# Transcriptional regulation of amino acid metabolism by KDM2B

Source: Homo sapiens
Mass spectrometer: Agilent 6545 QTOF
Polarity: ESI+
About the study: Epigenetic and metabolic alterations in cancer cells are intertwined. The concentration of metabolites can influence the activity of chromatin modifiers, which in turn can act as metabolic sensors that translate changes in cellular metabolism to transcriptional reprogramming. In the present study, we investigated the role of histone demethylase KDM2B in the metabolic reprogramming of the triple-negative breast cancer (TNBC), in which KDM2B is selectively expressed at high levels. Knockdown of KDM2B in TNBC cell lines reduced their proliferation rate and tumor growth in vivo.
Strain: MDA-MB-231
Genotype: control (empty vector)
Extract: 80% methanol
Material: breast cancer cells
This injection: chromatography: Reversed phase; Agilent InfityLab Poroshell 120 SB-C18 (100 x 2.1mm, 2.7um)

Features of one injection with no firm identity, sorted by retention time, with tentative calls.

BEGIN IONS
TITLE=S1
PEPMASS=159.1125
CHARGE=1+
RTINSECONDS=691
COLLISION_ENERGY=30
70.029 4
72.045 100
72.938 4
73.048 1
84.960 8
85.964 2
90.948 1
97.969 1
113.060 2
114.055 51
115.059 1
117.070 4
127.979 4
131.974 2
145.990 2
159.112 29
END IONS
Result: Losses from the precursor: C2H7N to 114.055. [M+H]+ of C7H14N2O2; best candidate, uncertain: N,N-dimethylmorpholine-4-carboxamide, CN(C)C(=O)N1CCOCC1.
Ranked candidates for C7H14N2O2 [M+H]+: N,N-dimethylmorpholine-4-carboxamide, CN(C)C(=O)N1CCOCC1: 55%; not listed: 45%

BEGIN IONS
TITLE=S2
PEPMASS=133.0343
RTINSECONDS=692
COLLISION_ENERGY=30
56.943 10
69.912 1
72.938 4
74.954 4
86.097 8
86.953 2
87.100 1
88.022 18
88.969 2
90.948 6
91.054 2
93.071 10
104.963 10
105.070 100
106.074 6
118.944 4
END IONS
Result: Unassigned.

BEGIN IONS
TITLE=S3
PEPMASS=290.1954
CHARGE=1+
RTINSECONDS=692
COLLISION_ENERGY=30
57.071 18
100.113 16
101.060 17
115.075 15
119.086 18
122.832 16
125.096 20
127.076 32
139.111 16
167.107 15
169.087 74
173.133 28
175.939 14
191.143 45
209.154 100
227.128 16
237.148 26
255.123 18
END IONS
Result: Likely formula C14H24O5 ([M+NH4]+, ion C14H28NO5+).

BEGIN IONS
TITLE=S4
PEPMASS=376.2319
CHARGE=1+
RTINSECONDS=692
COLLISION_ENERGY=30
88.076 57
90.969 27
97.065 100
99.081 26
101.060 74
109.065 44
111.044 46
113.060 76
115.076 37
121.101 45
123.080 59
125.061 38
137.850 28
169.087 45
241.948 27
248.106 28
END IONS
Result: Ion formula probably C18H34NO7+.

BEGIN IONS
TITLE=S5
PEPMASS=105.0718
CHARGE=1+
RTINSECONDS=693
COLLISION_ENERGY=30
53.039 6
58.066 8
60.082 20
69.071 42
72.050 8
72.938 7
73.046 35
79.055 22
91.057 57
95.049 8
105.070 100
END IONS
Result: Losses from the precursor: CH4O to 73.046. Fragments with one fitting formula: 79.055 C6H7+.

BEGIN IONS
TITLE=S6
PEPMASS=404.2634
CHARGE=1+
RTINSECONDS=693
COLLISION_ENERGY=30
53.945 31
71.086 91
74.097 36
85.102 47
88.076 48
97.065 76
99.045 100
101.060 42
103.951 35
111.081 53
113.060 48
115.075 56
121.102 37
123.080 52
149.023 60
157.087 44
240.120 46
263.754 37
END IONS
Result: Ion formula probably C20H38NO7+. This spectrum alone may not be enough to confirm it.

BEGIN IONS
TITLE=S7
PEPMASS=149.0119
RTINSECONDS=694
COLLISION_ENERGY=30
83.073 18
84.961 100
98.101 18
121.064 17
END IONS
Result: Reads as inorganic or metal-containing ion. A better scan would help confirm this.

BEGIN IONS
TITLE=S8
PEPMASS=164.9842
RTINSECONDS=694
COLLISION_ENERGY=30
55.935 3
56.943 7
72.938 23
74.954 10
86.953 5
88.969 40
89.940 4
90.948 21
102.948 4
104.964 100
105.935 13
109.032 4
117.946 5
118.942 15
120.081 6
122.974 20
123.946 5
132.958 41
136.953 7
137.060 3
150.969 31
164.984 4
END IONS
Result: Reads as inorganic or metal-containing ion.

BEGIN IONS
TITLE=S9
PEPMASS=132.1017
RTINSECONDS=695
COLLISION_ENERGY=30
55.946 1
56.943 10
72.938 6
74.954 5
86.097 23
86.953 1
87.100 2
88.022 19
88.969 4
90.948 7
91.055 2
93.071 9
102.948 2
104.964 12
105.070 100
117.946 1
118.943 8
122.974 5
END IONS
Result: Losses from the precursor: CH2O2 to 86.097. Composition C6H14NO2+; not identified further. Much of the strong signal is not assigned to this ion.

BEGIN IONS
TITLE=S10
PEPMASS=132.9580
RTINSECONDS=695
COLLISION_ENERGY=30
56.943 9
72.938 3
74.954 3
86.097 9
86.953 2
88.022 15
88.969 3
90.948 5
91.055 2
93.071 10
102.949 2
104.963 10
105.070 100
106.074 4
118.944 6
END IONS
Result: No annotation. The spectrum may be mixed.

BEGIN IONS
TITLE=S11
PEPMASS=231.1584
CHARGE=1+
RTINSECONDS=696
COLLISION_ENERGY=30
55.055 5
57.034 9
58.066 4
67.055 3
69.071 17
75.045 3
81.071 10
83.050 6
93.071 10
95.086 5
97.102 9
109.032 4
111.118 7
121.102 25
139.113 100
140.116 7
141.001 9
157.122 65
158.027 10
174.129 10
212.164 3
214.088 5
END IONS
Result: Likely formula C12H22O4 ([M+H]+, ion C12H23O4+).

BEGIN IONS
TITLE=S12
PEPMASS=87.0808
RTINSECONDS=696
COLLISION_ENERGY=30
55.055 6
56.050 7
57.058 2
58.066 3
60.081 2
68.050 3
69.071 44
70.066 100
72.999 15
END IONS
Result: Losses from the precursor: H2O to 69.071. Fragments with one fitting formula: 69.071 C5H9+, 56.050 C3H6N+.

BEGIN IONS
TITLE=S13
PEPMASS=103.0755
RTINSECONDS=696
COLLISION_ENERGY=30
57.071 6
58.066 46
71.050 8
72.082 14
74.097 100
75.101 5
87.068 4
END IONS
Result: Ion formula probably C5H11O2+.

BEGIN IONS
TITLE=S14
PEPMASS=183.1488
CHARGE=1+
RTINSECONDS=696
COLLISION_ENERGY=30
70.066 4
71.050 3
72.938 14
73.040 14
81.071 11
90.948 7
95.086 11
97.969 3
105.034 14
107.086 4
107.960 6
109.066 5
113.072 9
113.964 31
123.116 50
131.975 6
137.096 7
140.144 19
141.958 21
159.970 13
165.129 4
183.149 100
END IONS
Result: Losses from the precursor: HNCO to 140.144. Ion formula probably C10H19N2O+.

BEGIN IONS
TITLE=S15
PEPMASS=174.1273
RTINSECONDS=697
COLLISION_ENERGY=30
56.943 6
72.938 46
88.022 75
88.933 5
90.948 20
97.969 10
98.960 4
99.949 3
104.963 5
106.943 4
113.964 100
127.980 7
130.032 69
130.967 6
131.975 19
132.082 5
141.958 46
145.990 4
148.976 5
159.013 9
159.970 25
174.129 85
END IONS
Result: Composition C12H16N+; not identified further. Another ion of the same compound would help confirm this. Much of the strong signal is not assigned to this ion. The spectrum may be mixed.
